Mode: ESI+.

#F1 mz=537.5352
537.536;6%[precursor] 299.306;20%[C18H39N2O+] 282.279;100%[C18H36NO+] 281.295;28%[C18H37N2+]
Call: [M+H]+ of C34H68N2O2; probably N-[2-(hexadecanoylamino)ethyl]hexadecanamide, CCCCCCCCCCCCCCCC(=O)NCCNC(=O)CCCCCCCCCCCCCCC or a near isomer. RT = 11.7 min.
Possible structures for C34H68N2O2 [M+H]+ (probability): N-[2-(hexadecanoylamino)ethyl]hexadecanamide, CCCCCCCCCCCCCCCC(=O)NCCNC(=O)CCCCCCCCCCCCCCC 0.73; 2-hexyl-N-[2-(2-hexyldecanoylamino)ethyl]decanamide, CCCCCCCCC(CCCCCC)C(=O)NCCNC(=O)C(CCCCCC)CCCCCCCC 0.04; something else 0.23

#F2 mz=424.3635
407.339;20% 257.249;4% 239.150;24%[C10H23O6+] 195.123;4% 177.113;10% 174.942;3% 167.970;3% 153.882;3%
151.097;4%[C6H15O4+] 133.086;51% 130.087;3% 117.091;3% 97.958;3% 97.101;4% 89.060;100% 85.101;14%[C6H13+]
Call: [M+NH4]+ of C22H46O6; probably Laureth-5, CCCCCCCCCCCCOCCOCCOCCOCCOCCO or a near isomer. Likely class: Organooxygen compounds. RT = 10.9 min.
Possible structures for C22H46O6 [M+NH4]+ (probability): Laureth-5, CCCCCCCCCCCCOCCOCCOCCOCCOCCO 0.81; something else 0.19

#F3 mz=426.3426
409.314;17% 283.174;13% 259.226;3% 215.201;8%[C13H27O2+] 177.112;12%[C8H17O4+] 133.086;52%[C6H13O3+] 117.091;3% 107.070;3%
89.060;100%[C4H9O2+] 85.101;21%[C6H13+]
Call: Tentatively CCCCCCCCCOCCOCCOCCOCCOCCOCCO (C21H44O7, [M+NH4]+). RT = 10.0 min.
Possible structures for C21H44O7 [M+NH4]+ (probability): CCCCCCCCCOCCOCCOCCOCCOCCOCCO 0.65; something else 0.35

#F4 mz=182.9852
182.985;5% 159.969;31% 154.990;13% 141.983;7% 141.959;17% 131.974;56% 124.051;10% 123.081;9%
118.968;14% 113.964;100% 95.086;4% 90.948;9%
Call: Likely inorganic or metal-containing ion. This scan alone may not settle the call. RT = 10.8 min

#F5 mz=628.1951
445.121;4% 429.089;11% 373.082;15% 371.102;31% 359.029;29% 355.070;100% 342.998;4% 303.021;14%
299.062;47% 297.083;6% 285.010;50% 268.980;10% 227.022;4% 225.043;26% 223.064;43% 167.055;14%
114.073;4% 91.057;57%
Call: Likely siloxane background ion. RT = 11.5 min

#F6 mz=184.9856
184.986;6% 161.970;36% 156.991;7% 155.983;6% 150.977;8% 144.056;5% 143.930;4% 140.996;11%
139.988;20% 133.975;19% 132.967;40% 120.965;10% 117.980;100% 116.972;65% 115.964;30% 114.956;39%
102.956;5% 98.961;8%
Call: Likely inorganic or metal-containing ion. RT = 11.9 min

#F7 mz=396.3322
379.306;30%[C20H43O6+] 239.149;21%[C10H23O6+] 229.216;5% 177.112;10%[C8H17O4+] 151.097;3% 141.164;4% 133.086;51%[C6H13O3+] 89.060;100%[C4H9O2+]
85.101;23%[C6H13+]
Call: Tentatively 2-[2-[2-[2-(2-decoxyethoxy)ethoxy]ethoxy]ethoxy]ethanol, CCCCCCCCCCOCCOCCOCCOCCOCCO or a related isomer (C20H42O6, [M+NH4]+). RT = 10.4 min.
Possible structures for C20H42O6 [M+NH4]+ (probability): 2-[2-[2-[2-(2-decoxyethoxy)ethoxy]ethoxy]ethoxy]ethanol, CCCCCCCCCCOCCOCCOCCOCCOCCO 0.51; CCCCC(C)CCCCOCCOCCOCCOCCOCCO 0.06; CCCCCCC(C)CCOCCOCCOCCOCCOCCO 0.05; CC(C)CCCCCCCOCCOCCOCCOCCOCCO 0.04; CCCCCC(C)CCCOCCOCCOCCOCCOCCO 0.04; something else 0.30

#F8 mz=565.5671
565.567;11%[precursor] 327.338;17%[C20H43N2O+] 310.311;96%[C20H40NO+] 309.327;26%[C20H41N2+] 299.306;18%[C18H39N2O+] 282.279;100%[C18H36NO+] 281.295;29%[C18H37N2+]
Call: [M+H]+ of C36H72N2O2; probably N-[2-(hexadecanoylamino)ethyl]octadecanamide, CCCCCCCCCCCCCCCCCC(=O)NCCNC(=O)CCCCCCCCCCCCCCC or a near isomer. RT = 11.5 min.
Possible structures for C36H72N2O2 [M+H]+ (probability): N-[2-(hexadecanoylamino)ethyl]octadecanamide, CCCCCCCCCCCCCCCCCC(=O)NCCNC(=O)CCCCCCCCCCCCCCC 0.73; something else 0.27

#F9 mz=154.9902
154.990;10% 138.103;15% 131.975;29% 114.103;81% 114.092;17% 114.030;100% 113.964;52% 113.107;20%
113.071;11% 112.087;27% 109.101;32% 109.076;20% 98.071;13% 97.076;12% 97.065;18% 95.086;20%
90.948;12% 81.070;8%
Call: No confident formula. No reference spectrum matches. RT = 10.8 min

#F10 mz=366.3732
366.373;100%[precursor] 349.347;48%[C24H45O+] 331.336;32%[C24H43+] 149.133;24%[C11H17+] 135.117;32%[C10H15+] 121.101;28%[C9H13+] 114.091;21%[C6H12NO+] 111.117;31%[C8H15+]
111.081;18%[C7H11O+] 109.101;32%[C8H13+] 107.086;18%[C8H11+] 100.076;20%[C5H10NO+] 97.101;67%[C7H13+] 97.065;17%[C6H9O+] 95.086;47%[C7H11+] 85.101;19%[C6H13+]
83.086;63%[C6H11+] 81.070;42%[C6H9+]
Call: C24H48NO+; most likely C24H47NO as [M+H]+. No structure assigned. RT = 11.3 min

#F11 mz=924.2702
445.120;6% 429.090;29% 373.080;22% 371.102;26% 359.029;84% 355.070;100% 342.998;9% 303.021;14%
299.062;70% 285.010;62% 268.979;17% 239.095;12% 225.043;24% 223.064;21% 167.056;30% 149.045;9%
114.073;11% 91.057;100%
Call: Likely siloxane background ion. RT = 11.2 min

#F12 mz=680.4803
663.454;24%[C42H64O4P+] 607.391;48%[C38H56O4P+] 551.329;42%[C34H48O4P+] 495.267;100%[C30H40O4P+] 439.204;50%[C26H32O4P+] 383.142;22%[C22H24O4P+] 327.078;14%[C18H16O4P+]
Call: Likely Tris(2,4-di-tert-butylphenyl)phosphate, CC(C)(C)c1ccc(OP(=O)(Oc2ccc(C(C)(C)C)cc2C(C)(C)C)Oc2ccc(C(C)(C)C)cc2C(C)(C)C)c(C(C)(C)C)c1 (C42H63O4P, [M+NH4]+). RT = 11.0 min.
Possible structures for C42H63O4P [M+NH4]+ (probability): Tris(2,4-di-tert-butylphenyl)phosphate, CC(C)(C)c1ccc(OP(=O)(Oc2ccc(C(C)(C)C)cc2C(C)(C)C)Oc2ccc(C(C)(C)C)cc2C(C)(C)C)c(C(C)(C)C)c1 0.84; something else 0.16

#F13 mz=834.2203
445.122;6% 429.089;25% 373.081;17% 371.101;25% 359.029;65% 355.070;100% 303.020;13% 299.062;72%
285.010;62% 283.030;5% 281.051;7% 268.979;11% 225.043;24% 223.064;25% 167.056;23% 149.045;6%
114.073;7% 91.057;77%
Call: Likely siloxane background ion. RT = 11.1 min

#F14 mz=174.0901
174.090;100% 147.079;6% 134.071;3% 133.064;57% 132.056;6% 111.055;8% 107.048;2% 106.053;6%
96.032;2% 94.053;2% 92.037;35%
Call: Low-mass fragments fit 132.056 C7H6N3+. No confident formula. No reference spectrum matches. RT = 11.9 min

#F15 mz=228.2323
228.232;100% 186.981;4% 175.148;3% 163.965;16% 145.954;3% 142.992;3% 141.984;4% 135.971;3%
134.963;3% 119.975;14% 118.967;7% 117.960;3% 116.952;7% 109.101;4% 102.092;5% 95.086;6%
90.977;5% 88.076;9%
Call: The ion is C14H30NO+. RT = 10.7 min

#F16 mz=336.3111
319.283;17% 151.097;63%[C6H15O4+] 133.086;25% 107.071;6%[C4H11O3+] 97.102;5%[C7H13+] 97.065;3% 95.086;4%[C7H11+] 89.060;100%
85.101;18%[C6H13+] 83.086;4% 81.070;4%
Call: [M+NH4]+ of C18H38O4; probably Triethylene Glycol Monododecyl Ether, CCCCCCCCCCCCOCCOCCOCCO or a near isomer. RT = 10.9 min.
Possible structures for C18H38O4 [M+NH4]+ (probability): Triethylene Glycol Monododecyl Ether, CCCCCCCCCCCCOCCOCCOCCO 0.71; 2-[2-[2-(10-methylundecoxy)ethoxy]ethoxy]ethanol, CC(C)CCCCCCCCCOCCOCCOCCO 0.06; 2-[2-[2-(3-methylundecoxy)ethoxy]ethoxy]ethanol, CCCCCCCCC(C)CCOCCOCCOCCO 0.05; 2-[2-[2-(9-methylundecoxy)ethoxy]ethoxy]ethanol, CCC(C)CCCCCCCCOCCOCCOCCO 0.04; 2-[2-[2-(5-methylundecoxy)ethoxy]ethoxy]ethanol, CCCCCCC(C)CCCCOCCOCCOCCO 0.03; something else 0.11

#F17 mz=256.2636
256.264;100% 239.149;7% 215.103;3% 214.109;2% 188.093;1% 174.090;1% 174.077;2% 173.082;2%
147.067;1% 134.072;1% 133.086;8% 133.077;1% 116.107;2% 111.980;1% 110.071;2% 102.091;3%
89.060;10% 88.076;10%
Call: The ion is C16H34NO+. This scan alone may not settle the call. RT = 11.2 min

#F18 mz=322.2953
305.269;22%[C17H37O4+] 151.097;70%[C6H15O4+] 133.086;26% 107.070;8%[C4H11O3+] 89.060;100% 85.101;21%[C6H13+]
Call: Tentatively 2-[2-(2-undecoxyethoxy)ethoxy]ethanol, CCCCCCCCCCCOCCOCCOCCO or a related isomer (C17H36O4, [M+NH4]+). RT = 10.7 min.
Possible structures for C17H36O4 [M+NH4]+ (probability): 2-[2-(2-undecoxyethoxy)ethoxy]ethanol, CCCCCCCCCCCOCCOCCOCCO 0.69; 2-[2-[2-(9-methyldecoxy)ethoxy]ethoxy]ethanol, CC(C)CCCCCCCCOCCOCCOCCO 0.07; something else 0.24

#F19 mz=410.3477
393.320;24%[C21H45O6+] 239.150;23%[C10H23O6+] 195.122;5%[C8H19O5+] 177.112;10% 151.097;5%[C6H15O4+] 133.086;52% 107.070;4% 97.101;3%
89.060;100% 85.101;19%[C6H13+]
Call: Tentatively 2-[2-[2-[2-(2-undecoxyethoxy)ethoxy]ethoxy]ethoxy]ethanol, CCCCCCCCCCCOCCOCCOCCOCCOCCO or a related isomer (C21H44O6, [M+NH4]+). Likely class: Organooxygen compounds. RT = 10.7 min.
Possible structures for C21H44O6 [M+NH4]+ (probability): 2-[2-[2-[2-(2-undecoxyethoxy)ethoxy]ethoxy]ethoxy]ethanol, CCCCCCCCCCCOCCOCCOCCOCCOCCO 0.66; CC(C)CCCCCCCCOCCOCCOCCOCCOCCO 0.05; something else 0.29

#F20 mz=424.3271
424.328;6%[precursor] 379.307;32%[C20H43O6+] 239.149;45%[C10H23O6+] 229.217;8%[C14H29O2+] 195.124;5%[C8H19O5+] 185.191;3% 184.889;3% 177.112;10%[C8H17O4+]
151.097;7%[C6H15O4+] 141.164;4% 133.086;69%[C6H13O3+] 107.071;3% 89.060;100%[C4H9O2+] 87.977;4% 85.101;30%[C6H13+]
Call: Tentative composition C21H46NO7+. RT = 10.8 min.
Possible structures for C21H42O7 [M+NH4]+ (probability): CCCCCCCCCCOCCOCCOCCOCCOCCOC=O (in silico) 0.13; something else 0.87

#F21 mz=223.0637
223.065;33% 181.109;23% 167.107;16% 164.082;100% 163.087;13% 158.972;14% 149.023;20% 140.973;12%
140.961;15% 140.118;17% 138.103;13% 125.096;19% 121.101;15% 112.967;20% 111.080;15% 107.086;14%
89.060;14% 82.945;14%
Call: Low-mass fragments fit 125.096 C8H13O+, 111.080 C7H11O+, 107.086 C8H11+, 89.060 C4H9O2+. No confident formula. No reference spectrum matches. RT = 10.9 min

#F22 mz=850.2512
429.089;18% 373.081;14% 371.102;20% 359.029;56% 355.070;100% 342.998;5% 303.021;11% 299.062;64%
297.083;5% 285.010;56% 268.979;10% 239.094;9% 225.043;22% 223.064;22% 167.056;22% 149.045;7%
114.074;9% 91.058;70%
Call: Likely siloxane background ion. RT = 11.6 min

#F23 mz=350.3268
333.300;21%[C19H41O4+] 304.262;11% 151.097;100%[C6H15O4+] 133.086;20% 113.133;4%[C8H17+] 107.071;4% 99.117;6%[C7H15+] 89.060;74%
87.045;4%[C4H7O2+] 85.101;53%[C6H13+] 81.070;3%
Call: Tentatively 2-[2-(2-tridecoxyethoxy)ethoxy]ethanol, CCCCCCCCCCCCCOCCOCCOCCO or a related isomer (C19H40O4, [M+NH4]+). RT = 10.9 min.
Possible structures for C19H40O4 [M+NH4]+ (probability): 2-[2-(2-tridecoxyethoxy)ethoxy]ethanol, CCCCCCCCCCCCCOCCOCCOCCO 0.57; something else 0.43

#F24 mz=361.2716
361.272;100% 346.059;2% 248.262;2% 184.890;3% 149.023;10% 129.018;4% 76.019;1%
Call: The ion is C21H38NaO3+. Another ion of the same compound would help confirm this. RT = 10.8 min

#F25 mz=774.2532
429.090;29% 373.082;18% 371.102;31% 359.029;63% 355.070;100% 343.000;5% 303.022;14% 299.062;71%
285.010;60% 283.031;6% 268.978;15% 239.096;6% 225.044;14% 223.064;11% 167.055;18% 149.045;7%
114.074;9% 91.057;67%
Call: Likely siloxane background ion. RT = 11.2 min

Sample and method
Source given for the study: environmental samples
MS platform: Q Exactive
Extract: solid phase extraction (PPL), methanol
Method: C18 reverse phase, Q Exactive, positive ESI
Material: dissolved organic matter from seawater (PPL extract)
Study: Lab ETNP 2017 and 2018
Accession: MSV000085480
